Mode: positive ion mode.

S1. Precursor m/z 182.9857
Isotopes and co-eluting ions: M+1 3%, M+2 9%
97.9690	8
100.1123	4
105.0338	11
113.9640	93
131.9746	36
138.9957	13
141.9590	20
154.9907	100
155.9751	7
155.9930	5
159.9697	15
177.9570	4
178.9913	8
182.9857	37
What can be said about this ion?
Reads as inorganic or metal-containing ion. A better scan would help confirm this. (p = 0.78). Retention 6.7 min. Collision energy 30.

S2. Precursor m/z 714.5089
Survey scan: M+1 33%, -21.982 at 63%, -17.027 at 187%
79.0547	15	C6H7+
81.0702	74	C6H9+
83.0859	15	C6H11+
89.0602	15
93.0705	23	C7H9+
95.0859	57	C7H11+
97.1016	16	C7H13+
107.0863	13	C8H11+
109.1015	43	C8H13+
121.1019	17	C9H13+
123.1175	31	C9H15+
135.1176	22	C10H15+
149.1329	17	C11H17+
155.0110	15	C3H8O5P+
161.1333	14	C12H17+
163.1494	18	C12H19+
263.2381	27	C18H31O+
337.2758	18
437.2053	14
459.1883	47
599.5042	100
600.5112	25
Best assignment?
Best ion formula, uncertain: C39H73NO8P+. (p = 0.86). Retention 6.7 min. Collision energy 30.

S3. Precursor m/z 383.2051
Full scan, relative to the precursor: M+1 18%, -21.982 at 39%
57.0701	2	C4H9+
95.0856	2	C7H11+
109.1018	2	C8H13+
262.1150	2
267.1216	10	C12H20NaO5+
271.0806	4
281.1370	7	C13H22NaO5+
327.0859	2
327.1421	37	C14H24NaO7+
328.1465	4
383.2052	100	C18H32NaO7+ precursor
What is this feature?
Likely Tributyl citrate, CCCCOC(=O)CC(O)(CC(=O)OCCCC)C(=O)OCCCC (C18H32O7, [M+Na]+). Class: Carboxylic acids and derivatives. (p = 0.87). Retention 6.7 min. Collision energy 30.
Structure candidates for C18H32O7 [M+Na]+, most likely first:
- Tributyl citrate, CCCCOC(=O)CC(O)(CC(=O)OCCCC)C(=O)OCCCC (0.87)
- tris(2-methylpropyl) 2-hydroxypropane-1,2,3-tricarboxylate, CC(C)COC(=O)CC(O)(CC(=O)OCC(C)C)C(=O)OCC(C)C (0.06)
- not listed (0.07)

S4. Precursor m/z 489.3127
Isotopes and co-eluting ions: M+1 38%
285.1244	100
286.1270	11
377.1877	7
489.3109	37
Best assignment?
Formula candidates: C31H41N2O3+ (score 0.84, explains 74%). Top candidate: [M+H]+ of C31H40N2O3. Assuming C31H41N2O3+: assigned ions: 377.1877 C23H25N2O3+, 285.1244 C16H17N2O3+. Retention 6.7 min. Collision energy 30.

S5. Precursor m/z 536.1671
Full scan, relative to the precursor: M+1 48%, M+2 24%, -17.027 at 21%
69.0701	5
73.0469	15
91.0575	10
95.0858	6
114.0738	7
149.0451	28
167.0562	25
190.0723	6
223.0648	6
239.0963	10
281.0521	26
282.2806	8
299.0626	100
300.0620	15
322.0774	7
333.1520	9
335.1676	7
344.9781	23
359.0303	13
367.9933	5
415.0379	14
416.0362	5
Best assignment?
Small ions: 149.0451 C5H9O5+, 95.0858 C7H11+, 69.0701 C5H9+. Retention 6.7 min. Collision energy 30.

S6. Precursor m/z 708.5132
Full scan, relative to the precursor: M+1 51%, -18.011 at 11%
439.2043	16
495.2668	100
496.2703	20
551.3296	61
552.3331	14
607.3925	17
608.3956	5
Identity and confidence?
Formula candidates: C44H71NO4P+ (score 0.28, explains 71%). Retention 6.7 min. Collision energy 30.

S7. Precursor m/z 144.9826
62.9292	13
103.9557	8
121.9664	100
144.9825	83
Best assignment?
Reads as inorganic or metal-containing ion. (p = 0.80). Retention 6.7 min. Collision energy 30.

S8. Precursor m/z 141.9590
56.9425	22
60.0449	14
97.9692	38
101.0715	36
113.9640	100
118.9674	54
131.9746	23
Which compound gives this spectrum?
Reads as inorganic or metal-containing ion. (p = 0.80). Retention 6.7 min. Collision energy 30.

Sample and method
Species: Chryseobacterium timonianum
Acquired on: Thermo Orbitrap Exploris 120
Material: sterilized milk culture
Method: positive ion mode
Strain: isolate C5
Treatment: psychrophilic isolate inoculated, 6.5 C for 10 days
Group: psychrophile
This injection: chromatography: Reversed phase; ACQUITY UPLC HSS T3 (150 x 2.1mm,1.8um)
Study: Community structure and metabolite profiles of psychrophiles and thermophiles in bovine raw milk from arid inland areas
